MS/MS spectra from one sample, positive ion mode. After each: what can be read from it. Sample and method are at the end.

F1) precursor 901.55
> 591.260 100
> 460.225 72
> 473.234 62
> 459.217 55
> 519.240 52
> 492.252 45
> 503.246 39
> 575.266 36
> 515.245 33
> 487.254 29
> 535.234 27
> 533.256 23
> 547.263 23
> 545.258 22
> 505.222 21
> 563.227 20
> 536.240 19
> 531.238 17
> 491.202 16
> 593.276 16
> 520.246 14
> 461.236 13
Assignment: Formula: undetermined. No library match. RT 10.7 min.

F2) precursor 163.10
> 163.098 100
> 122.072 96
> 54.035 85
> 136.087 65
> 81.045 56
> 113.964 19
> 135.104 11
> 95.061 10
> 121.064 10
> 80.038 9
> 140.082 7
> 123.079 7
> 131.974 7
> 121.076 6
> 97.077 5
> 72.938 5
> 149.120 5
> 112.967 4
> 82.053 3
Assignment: Fragments with one fitting formula: 136.087 C7H10N3+, 122.072 C6H8N3+, 121.076 C7H9N2+, 95.061 C5H7N2+, 81.045 C4H5N2+. Formula: undetermined. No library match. RT 10.7 min.

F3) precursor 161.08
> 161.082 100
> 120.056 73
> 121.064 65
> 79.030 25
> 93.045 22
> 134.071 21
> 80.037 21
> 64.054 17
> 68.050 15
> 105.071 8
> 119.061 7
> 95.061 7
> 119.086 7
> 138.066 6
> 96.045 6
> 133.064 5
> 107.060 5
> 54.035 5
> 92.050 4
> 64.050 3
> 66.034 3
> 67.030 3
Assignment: Fragments with one fitting formula: 107.060 C6H7N2+, 96.045 C5H6NO+, 95.061 C5H7N2+, 93.045 C5H5N2+, 92.050 C6H6N+, 79.030 C4H3N2+, 68.050 C4H6N+, 54.035 C3H4N+. Formula: undetermined. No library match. RT 10.7 min.

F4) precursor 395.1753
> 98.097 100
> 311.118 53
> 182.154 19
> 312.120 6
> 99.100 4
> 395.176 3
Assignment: Fragments with one fitting formula: 98.097 C6H12N+. Formula: undetermined. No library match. RT 10.7 min.

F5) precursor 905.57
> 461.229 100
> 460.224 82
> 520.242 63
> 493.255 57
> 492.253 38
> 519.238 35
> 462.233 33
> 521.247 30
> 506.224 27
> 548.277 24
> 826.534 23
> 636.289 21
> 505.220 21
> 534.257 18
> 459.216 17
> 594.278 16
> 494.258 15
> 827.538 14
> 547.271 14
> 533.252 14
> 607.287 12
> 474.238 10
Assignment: Likely formula C55H74N4O7 ([M+H]+, ion C55H75N4O7+). What was isolated is the M+2 isotope of that ion. Confidence 0.82. RT 10.7 min.

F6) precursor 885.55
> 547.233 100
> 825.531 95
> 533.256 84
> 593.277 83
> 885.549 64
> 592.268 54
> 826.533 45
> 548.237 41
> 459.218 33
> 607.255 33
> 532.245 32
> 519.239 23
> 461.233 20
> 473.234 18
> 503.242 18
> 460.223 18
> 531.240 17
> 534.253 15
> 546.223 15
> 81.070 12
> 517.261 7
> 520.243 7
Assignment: Fragments with one fitting formula: 81.070 C6H9+. Formula: undetermined. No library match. RT 10.8 min.

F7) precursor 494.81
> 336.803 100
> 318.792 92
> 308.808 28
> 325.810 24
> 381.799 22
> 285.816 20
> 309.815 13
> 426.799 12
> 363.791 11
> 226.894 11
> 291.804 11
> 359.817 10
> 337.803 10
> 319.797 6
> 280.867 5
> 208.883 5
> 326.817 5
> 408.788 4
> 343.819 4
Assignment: Likely inorganic or metal-containing ion. Confidence 0.80. RT 10.8 min.

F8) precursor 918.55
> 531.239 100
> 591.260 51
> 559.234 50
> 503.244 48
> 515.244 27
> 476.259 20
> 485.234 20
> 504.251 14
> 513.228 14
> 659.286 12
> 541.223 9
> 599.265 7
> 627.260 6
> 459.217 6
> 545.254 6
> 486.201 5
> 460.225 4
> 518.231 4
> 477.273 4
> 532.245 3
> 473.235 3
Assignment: Best ion formula, uncertain: C55H73N4O8+. What was isolated is the M+1 isotope of that ion. Confidence 0.54. RT 10.8 min.

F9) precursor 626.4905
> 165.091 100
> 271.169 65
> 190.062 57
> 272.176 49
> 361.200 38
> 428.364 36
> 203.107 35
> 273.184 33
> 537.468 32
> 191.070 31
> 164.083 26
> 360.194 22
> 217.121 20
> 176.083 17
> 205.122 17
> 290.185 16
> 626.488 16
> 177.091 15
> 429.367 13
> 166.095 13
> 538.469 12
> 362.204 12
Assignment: Formula: undetermined. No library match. RT 10.8 min.

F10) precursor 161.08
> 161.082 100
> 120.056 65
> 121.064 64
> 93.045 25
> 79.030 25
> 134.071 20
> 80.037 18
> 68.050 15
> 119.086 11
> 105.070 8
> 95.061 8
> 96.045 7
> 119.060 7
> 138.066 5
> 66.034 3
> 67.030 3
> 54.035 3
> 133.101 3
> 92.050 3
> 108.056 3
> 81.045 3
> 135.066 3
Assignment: Fragments with one fitting formula: 96.045 C5H6NO+, 95.061 C5H7N2+, 93.045 C5H5N2+, 79.030 C4H3N2+, 68.050 C4H6N+, 67.030 C3H3N2+, 66.034 C4H4N+. Formula: undetermined. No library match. RT 10.8 min.

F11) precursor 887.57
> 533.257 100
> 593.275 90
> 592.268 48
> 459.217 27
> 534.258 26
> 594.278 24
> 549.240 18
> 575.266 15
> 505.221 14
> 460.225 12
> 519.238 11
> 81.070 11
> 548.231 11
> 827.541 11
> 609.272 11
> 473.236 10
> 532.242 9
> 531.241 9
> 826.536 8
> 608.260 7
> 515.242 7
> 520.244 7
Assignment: Fragments with one fitting formula: 81.070 C6H9+. Formula: undetermined. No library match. RT 10.8 min.

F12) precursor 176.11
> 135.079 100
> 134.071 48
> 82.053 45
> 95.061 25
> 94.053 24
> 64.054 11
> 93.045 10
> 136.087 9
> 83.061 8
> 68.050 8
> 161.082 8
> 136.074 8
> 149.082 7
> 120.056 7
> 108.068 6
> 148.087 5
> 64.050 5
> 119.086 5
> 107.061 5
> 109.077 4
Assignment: Formula: undetermined. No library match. RT 10.8 min.

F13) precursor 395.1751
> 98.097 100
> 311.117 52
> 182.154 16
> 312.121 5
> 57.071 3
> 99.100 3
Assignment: Fragments with one fitting formula: 98.097 C6H12N+. Formula: undetermined. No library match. RT 10.8 min.

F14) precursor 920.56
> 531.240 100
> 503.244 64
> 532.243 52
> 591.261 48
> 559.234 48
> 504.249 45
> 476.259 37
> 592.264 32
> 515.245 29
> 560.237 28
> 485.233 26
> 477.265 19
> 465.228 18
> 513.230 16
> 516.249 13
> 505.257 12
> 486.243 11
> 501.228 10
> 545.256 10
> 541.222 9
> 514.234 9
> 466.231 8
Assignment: Likely formula C55H74N4O8 ([M+H]+, ion C55H75N4O8+). What was isolated is the M+1 isotope of that ion. Confidence 0.70. RT 10.8 min.

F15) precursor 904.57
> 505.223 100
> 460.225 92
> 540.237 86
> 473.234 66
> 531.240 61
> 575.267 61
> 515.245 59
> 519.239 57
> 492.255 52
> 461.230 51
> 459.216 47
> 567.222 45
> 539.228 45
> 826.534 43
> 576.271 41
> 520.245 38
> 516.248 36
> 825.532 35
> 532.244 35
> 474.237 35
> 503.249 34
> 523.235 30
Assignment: Likely formula C55H74N4O7 ([M+H]+, ion C55H75N4O7+). Class: Tetrapyrroles and derivatives. What was isolated is the M+1 isotope of that ion. Confidence 0.86. RT 10.8 min.

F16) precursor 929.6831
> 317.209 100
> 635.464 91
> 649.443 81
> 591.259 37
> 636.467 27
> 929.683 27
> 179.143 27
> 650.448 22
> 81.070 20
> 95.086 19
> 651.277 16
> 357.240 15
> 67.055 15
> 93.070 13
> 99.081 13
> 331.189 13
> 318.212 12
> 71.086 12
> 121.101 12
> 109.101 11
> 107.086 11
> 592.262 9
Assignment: Fragments with one fitting formula: 109.101 C8H13+, 107.086 C8H11+, 99.081 C6H11O+, 95.086 C7H11+, 93.070 C7H9+, 81.070 C6H9+, 71.086 C5H11+, 67.055 C5H7+. Formula: undetermined. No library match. RT 10.8 min.

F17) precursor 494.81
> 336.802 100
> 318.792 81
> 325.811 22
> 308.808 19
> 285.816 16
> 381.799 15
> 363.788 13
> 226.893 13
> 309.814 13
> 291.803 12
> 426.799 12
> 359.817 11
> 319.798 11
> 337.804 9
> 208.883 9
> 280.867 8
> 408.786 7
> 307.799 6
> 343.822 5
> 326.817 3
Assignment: Likely inorganic or metal-containing ion. Confidence 0.80. RT 10.8 min.

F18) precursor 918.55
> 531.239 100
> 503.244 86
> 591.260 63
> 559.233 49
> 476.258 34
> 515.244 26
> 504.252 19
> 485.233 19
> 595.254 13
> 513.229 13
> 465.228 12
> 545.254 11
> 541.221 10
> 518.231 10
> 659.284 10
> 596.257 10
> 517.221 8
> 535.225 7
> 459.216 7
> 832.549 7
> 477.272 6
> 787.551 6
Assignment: Best ion formula, uncertain: C55H73N4O8+. What was isolated is the M+1 isotope of that ion. Confidence 0.64. RT 10.8 min.

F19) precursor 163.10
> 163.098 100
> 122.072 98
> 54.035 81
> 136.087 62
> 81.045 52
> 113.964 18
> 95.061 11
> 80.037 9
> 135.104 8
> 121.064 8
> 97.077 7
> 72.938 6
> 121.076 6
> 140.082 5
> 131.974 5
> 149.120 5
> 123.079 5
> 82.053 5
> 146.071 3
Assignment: Fragments with one fitting formula: 122.072 C6H8N3+, 121.076 C7H9N2+, 95.061 C5H7N2+, 81.045 C4H5N2+. Formula: undetermined. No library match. RT 10.8 min.

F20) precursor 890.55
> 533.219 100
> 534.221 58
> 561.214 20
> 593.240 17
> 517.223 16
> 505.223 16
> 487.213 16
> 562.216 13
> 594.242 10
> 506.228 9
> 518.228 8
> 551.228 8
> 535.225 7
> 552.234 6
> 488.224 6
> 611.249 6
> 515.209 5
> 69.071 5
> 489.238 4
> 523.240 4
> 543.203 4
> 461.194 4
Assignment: Likely formula C54H72N4O7 ([M+H]+, ion C54H73N4O7+). What was isolated is the M+1 isotope of that ion. Confidence 0.83. RT 10.9 min.

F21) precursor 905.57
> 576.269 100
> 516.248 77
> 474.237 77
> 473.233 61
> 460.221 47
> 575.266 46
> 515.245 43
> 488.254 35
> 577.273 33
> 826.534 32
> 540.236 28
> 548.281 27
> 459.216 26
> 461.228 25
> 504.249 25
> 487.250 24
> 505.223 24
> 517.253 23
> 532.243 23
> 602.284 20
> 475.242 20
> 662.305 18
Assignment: Likely formula C55H74N4O7 ([M+H]+, ion C55H75N4O7+). What was isolated is the M+2 isotope of that ion. Confidence 0.71. RT 10.9 min.

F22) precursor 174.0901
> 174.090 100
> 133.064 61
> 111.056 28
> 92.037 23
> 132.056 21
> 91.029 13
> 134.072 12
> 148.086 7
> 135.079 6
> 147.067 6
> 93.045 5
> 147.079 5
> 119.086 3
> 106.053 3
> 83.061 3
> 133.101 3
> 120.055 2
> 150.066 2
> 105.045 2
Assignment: Fragments with one fitting formula: 147.067 C7H7N4+, 134.072 C7H8N3+, 132.056 C7H6N3+, 119.086 C9H11+. Formula: undetermined. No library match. RT 10.9 min.

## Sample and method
Species: Euphorbiaceae
MS platform: Q-Exactive Plus
Preparation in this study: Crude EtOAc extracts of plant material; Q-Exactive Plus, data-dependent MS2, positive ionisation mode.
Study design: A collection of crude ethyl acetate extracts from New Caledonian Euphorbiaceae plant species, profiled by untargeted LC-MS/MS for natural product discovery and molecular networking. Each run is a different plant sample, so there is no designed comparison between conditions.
Extract: ethyl acetate
Method: Q-Exactive Plus, ddMS2, positive mode
Setting: New Caledonia
Material: plant crude extract
Study: New Caledonian Euphorbiaceae part1
